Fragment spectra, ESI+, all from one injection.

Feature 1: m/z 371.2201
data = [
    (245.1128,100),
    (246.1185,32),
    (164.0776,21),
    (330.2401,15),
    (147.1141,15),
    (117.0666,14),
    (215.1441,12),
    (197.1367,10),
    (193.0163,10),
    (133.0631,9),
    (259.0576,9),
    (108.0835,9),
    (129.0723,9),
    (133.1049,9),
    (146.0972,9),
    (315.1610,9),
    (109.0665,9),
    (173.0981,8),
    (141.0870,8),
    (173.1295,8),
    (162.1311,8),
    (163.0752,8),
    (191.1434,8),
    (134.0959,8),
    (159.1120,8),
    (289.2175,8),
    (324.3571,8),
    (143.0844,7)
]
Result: Ion formula probably C21H32NaO4+. RT = 432 s.
Peak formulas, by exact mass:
- 289.2175 C19H29O2+ (loss of C2H3NaO2)
- 245.1128 C13H18NaO3+
- 215.1441 C15H19O+
- 191.1434 C13H19O+
- 163.0752 C10H11O2+
- 141.0870 C6H14NaO2+
- 109.0665 C7H9O+

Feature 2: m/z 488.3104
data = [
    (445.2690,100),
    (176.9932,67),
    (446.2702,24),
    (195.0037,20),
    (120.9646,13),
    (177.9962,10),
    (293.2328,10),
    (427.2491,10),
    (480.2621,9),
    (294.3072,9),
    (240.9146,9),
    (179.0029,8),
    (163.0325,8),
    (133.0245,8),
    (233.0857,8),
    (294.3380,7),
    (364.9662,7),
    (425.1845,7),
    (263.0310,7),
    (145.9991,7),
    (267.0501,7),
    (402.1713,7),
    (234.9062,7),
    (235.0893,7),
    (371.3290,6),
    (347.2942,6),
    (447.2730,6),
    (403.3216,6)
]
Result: A weak lead: LPE O-18:1, C23H48NO6P, [M+Na]+. RT = 416 s.
Peak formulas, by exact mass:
- 445.2690 C21H43NaO6P+ (loss of C2H5N)
- 347.2942 C21H40NaO2+

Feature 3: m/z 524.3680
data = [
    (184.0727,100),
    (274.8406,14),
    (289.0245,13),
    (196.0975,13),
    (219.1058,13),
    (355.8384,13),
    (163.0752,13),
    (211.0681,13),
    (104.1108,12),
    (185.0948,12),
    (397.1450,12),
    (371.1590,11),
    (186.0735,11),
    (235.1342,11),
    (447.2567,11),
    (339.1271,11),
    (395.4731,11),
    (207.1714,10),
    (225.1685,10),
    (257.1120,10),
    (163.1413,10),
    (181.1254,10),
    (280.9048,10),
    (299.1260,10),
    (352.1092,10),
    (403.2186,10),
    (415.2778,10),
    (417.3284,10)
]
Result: Ion formula probably C26H55NO7P+. A better scan would help confirm this. RT = 403 s.
Peak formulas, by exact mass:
- 415.2778 C19H44O7P+
- 299.1260 C11H24O7P+
- 257.1120 C9H22O6P+
- 235.1342 C14H19O3+
- 196.0975 C10H14NO3+
- 184.0727 C5H15NO4P+
- 163.0752 C10H11O2+

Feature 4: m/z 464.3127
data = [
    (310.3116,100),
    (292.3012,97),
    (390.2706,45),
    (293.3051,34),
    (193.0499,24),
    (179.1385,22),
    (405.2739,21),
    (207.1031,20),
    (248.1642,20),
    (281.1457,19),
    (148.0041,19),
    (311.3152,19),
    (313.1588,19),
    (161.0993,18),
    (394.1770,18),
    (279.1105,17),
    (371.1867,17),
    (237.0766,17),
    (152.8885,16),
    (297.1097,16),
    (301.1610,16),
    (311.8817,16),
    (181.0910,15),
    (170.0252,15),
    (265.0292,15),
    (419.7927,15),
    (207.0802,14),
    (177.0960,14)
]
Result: Ion formula probably C23H47NO6P+. RT = 397 s

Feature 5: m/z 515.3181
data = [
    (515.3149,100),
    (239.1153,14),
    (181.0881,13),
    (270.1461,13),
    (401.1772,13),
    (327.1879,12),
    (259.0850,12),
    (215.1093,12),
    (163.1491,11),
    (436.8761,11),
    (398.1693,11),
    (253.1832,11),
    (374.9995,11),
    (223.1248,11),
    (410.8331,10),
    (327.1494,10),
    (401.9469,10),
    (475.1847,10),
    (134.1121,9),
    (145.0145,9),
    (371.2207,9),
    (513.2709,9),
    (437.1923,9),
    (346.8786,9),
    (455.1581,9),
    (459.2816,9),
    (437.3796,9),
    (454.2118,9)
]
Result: Ion formula probably C25H48NaO9+. This ion alone may not settle the call. RT = 395 s

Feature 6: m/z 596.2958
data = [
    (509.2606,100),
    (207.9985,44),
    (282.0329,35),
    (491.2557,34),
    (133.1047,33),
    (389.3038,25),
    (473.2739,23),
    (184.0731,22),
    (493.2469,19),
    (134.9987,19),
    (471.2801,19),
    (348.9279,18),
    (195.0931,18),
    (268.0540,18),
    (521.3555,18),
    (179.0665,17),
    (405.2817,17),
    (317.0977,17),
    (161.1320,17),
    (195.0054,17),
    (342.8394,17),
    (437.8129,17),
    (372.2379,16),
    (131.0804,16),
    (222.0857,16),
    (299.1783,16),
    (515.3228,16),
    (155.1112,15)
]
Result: A weak lead: LPS 22:4, C28H48NO9P, [M+Na]+. A better scan would help confirm this. RT = 391 s.
Peak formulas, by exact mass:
- 222.0857 C6H18NNaO4P+
- 179.0665 C8H12NaO3+
- 161.1320 C12H17+

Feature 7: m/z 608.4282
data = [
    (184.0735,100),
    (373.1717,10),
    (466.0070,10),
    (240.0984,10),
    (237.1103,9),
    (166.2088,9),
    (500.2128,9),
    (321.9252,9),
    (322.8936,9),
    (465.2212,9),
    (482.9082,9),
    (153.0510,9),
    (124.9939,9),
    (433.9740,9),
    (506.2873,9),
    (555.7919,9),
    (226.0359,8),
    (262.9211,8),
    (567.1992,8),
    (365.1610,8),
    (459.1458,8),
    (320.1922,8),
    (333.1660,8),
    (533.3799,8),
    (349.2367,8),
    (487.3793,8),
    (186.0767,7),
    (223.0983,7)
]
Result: Probably PC 23:0, C31H62NO8P, as [M+H]+. RT = 411 s.
Peak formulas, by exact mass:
- 240.0984 C8H19NO5P+
- 237.1103 C13H17O4+
- 223.0983 C12H15O4+

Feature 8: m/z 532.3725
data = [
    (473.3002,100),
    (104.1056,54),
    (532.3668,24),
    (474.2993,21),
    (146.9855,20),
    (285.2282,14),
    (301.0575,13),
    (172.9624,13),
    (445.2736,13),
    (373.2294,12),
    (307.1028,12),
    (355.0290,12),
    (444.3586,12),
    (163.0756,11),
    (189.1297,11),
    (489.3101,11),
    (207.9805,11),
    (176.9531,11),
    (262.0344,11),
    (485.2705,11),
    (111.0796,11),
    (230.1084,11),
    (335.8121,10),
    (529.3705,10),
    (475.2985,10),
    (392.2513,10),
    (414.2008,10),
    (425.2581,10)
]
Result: A weak lead: LPC O-18:0, C26H56NO6P, [M+Na]+. RT = 419 s.
Peak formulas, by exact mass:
- 474.2993 C22H46NNaO6P+ (loss of C4H10)
- 473.3002 C23H47NaO6P+ (loss of C3H9N)
- 445.2736 C21H43NaO6P+ (loss of C5H13N)
- 163.0756 C10H11O2+
- 146.9855 C4H4O4P+
- 104.1056 C5H14NO+

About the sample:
Organism or sample type: Acropora yongei
Mass spectrometer: maXis
Method: C18 UPLC, positive ESI, maXis Q-TOF
Material: coral tissue extract
Extract: 70% methanol
Project: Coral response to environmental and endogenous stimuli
